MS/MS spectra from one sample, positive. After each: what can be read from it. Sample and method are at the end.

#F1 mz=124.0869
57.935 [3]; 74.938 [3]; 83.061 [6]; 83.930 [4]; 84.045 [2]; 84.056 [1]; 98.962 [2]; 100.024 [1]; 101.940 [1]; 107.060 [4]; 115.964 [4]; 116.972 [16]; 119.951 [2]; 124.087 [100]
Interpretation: Ion formula C6H10N3+; adduct and structure open. This scan alone may not settle the call. It comes off at 403 s.

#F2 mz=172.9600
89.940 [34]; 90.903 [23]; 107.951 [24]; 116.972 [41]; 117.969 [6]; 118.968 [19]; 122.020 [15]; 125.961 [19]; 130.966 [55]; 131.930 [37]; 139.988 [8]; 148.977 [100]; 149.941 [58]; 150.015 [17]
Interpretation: Reads as inorganic or metal-containing ion. It comes off at 405 s.

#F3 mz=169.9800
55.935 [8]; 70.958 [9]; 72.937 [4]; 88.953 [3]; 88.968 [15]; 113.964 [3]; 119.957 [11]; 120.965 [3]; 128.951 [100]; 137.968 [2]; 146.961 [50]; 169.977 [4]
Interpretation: Reads as inorganic or metal-containing ion. It comes off at 405 s.

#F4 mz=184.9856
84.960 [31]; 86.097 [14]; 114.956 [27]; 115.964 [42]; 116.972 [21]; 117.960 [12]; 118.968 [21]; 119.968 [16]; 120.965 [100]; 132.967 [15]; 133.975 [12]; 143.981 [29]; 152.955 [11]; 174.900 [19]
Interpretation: Reads as inorganic or metal-containing ion. It comes off at 406 s.

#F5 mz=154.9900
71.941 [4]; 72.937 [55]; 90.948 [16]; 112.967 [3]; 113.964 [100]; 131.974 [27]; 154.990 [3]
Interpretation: Reads as inorganic or metal-containing ion. It comes off at 406 s.

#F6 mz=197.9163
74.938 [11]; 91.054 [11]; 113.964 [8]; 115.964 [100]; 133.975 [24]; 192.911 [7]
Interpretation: Reads as inorganic or metal-containing ion. It comes off at 408 s.

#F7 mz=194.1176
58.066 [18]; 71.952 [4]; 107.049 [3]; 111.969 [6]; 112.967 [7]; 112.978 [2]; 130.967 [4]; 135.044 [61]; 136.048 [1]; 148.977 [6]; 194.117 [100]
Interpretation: [M]+ of C11H16NO2; best candidate, uncertain: (4-carboxyphenyl)methyl-trimethylazanium, C[N+](C)(C)Cc1ccc(C(=O)O)cc1. It comes off at 410 s.
Structure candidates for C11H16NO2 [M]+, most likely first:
- (4-carboxyphenyl)methyl-trimethylazanium, C[N+](C)(C)Cc1ccc(C(=O)O)cc1 (0.53)
- not listed (0.47)
Fragment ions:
- 194.117 = C11H16NO2+ (precursor)
- 135.044 = C8H7O2+ loss of C3H9N
- 107.049 = C7H7O+ loss of C4H9NO
- 58.066 = C3H8N+

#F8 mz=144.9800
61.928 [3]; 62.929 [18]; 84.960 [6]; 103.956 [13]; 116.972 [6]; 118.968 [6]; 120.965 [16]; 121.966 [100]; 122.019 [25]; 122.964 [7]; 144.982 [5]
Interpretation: Reads as inorganic or metal-containing ion. It comes off at 411 s.

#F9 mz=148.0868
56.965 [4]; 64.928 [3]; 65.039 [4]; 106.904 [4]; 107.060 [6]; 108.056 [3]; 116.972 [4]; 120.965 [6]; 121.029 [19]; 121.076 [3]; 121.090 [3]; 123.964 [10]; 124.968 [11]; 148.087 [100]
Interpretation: Best ion formula, uncertain: C8H10N3+. It comes off at 416 s.

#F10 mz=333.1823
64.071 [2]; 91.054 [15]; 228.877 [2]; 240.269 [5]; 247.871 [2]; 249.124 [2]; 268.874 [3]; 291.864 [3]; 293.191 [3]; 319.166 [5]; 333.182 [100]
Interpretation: Tentatively Cannabinol, CCCCCc1cc(O)c2c(c1)OC(C)(C)c1ccc(C)cc1-2 or a related isomer (C21H26O2, [M+Na]+). It comes off at 419 s.
Structure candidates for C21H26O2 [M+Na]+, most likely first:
- Cannabinol, CCCCCc1cc(O)c2c(c1)OC(C)(C)c1ccc(C)cc1-2 (0.48)
- not listed (0.52)
Fragment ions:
- 333.182 = C21H26NaO2+ (precursor)
- 319.166 = C20H24NaO2+ loss of CH2
- 293.191 = C21H25O+ loss of HNaO
- 249.124 = C16H18NaO+ loss of C5H8O
- 91.054 = C7H7+

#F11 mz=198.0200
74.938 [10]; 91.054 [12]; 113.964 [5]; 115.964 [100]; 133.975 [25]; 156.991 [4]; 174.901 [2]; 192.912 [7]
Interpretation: Reads as inorganic or metal-containing ion. It comes off at 420 s.

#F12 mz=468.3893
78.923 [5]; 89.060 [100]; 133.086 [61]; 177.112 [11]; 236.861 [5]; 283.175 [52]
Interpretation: Likely formula C24H50O7 ([M+NH4]+, ion C24H54NO7+). Class: Organooxygen compounds. It comes off at 420 s.
Structure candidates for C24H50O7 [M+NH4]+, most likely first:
- Hexaethylene glycol monododecyl ether, CCCCCCCCCCCCOCCOCCOCCOCCOCCOCCO (0.15)
- CCCCCCCCCCC(C)OCCOCCOCCOCCOCCOCCO (in silico) (0.05)
- CCCCCCCC(CCCC)OCCOCCOCCOCCOCCOCCO (0.04)
- not listed (0.76)
Fragment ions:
- 283.175 = C12H27O7+

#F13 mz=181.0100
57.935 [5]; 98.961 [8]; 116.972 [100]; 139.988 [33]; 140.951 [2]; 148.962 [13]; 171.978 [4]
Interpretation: Reads as inorganic or metal-containing ion. It comes off at 422 s.

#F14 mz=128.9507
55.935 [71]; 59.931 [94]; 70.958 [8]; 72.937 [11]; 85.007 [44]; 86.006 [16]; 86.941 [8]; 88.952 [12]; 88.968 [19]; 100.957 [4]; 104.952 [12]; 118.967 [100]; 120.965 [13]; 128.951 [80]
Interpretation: Reads as inorganic or metal-containing ion. It comes off at 423 s.

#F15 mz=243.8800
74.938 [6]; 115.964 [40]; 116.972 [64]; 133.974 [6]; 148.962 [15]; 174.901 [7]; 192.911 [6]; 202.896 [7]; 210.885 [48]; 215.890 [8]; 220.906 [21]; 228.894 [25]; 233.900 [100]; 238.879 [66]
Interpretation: Reads as inorganic or metal-containing ion. It comes off at 424 s.

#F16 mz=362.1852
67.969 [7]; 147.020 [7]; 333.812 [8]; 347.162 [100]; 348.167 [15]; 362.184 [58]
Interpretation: Best ion formula, uncertain: C22H24N3O2+. It comes off at 425 s.
Structure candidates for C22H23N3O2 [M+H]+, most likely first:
- COc1ccc(-c2cc(-c3ccccc3)nc(N3CCCC3)n2)cc1OC (0.14)
- not listed (0.86)
Fragment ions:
- 362.184 = C22H24N3O2+ (precursor)
- 347.162 = C21H21N3O2+•

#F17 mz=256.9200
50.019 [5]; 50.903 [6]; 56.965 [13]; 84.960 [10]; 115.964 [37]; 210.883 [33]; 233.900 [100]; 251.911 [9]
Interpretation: Reads as inorganic or metal-containing ion. This scan alone may not settle the call. It comes off at 426 s.

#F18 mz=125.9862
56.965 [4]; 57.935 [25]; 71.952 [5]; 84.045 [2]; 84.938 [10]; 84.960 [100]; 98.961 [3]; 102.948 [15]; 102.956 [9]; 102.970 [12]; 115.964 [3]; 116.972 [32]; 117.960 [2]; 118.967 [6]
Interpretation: Reads as inorganic or metal-containing ion. It comes off at 427 s.

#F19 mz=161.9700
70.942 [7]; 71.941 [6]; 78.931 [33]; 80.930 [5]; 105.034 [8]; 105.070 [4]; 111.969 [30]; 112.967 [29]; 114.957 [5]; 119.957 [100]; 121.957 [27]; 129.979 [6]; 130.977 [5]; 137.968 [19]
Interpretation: Reads as inorganic or metal-containing ion. It comes off at 428 s.

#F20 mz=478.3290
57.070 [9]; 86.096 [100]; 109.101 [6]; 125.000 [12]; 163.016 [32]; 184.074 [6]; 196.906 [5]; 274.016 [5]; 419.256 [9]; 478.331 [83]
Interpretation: Likely the lipid LPC 16:0 (C24H50NO7P, [M+H-H2O]+). It comes off at 429 s.
Fragment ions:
- 478.331 = C24H49NO6P+ (precursor)
- 419.256 = C21H40O6P+ loss of C3H9N
- 184.074 = C5H15NO4P+
- 163.016 = C5H8O4P+
- 125.000 = C2H6O4P+
- 109.101 = C8H13+
- 86.096 = C5H12N+
- 57.070 = C4H9+

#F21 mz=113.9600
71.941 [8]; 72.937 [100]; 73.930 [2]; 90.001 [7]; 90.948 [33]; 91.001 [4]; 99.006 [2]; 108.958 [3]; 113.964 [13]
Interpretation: Reads as inorganic or metal-containing ion. It comes off at 429 s.

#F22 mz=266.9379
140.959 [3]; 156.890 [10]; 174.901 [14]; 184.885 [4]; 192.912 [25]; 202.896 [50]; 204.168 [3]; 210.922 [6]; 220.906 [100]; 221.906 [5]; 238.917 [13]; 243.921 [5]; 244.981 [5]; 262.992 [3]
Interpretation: Reads as inorganic or metal-containing ion. It comes off at 430 s.

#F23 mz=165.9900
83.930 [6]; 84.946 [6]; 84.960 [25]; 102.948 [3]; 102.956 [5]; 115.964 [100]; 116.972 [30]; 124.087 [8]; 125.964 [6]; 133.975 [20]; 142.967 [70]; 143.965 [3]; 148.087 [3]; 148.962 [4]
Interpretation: Reads as inorganic or metal-containing ion. It comes off at 431 s.

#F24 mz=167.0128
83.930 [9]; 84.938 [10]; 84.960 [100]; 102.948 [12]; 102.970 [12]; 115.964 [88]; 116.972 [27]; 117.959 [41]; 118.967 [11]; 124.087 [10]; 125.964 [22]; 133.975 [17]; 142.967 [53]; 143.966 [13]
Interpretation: Reads as inorganic or metal-containing ion. It comes off at 431 s.

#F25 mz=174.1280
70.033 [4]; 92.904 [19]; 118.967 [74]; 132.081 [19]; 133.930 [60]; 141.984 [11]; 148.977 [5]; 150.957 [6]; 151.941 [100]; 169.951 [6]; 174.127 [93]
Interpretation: Best ion formula, uncertain: C12H16N+. This scan alone may not settle the call. Some main peaks are unassigned, so the spectrum may be mixed. It comes off at 432 s.

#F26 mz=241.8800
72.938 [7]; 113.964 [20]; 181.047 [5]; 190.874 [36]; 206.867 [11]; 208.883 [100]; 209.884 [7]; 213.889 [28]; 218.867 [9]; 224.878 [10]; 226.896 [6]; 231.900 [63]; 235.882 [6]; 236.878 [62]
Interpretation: Reads as inorganic or metal-containing ion. It comes off at 432 s.

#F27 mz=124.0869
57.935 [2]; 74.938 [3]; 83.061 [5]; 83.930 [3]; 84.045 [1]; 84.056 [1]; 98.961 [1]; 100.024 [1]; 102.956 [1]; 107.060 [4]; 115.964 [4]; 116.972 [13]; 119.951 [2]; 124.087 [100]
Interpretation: Ion formula C6H10N3+; adduct and structure open. It comes off at 433 s.

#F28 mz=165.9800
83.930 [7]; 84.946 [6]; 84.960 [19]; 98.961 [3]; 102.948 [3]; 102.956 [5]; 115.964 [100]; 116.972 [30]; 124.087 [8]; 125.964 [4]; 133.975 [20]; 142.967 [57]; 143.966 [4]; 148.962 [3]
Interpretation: Reads as inorganic or metal-containing ion. It comes off at 433 s.

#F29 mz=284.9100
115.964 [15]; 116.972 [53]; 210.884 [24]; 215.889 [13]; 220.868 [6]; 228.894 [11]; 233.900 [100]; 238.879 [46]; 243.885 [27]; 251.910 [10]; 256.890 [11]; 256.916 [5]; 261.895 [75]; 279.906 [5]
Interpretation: Reads as inorganic or metal-containing ion. It comes off at 434 s.

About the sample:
MS platform: Q Exactive
Run type: blank
Dataset: ABX 3D Mouse Plates 22-28
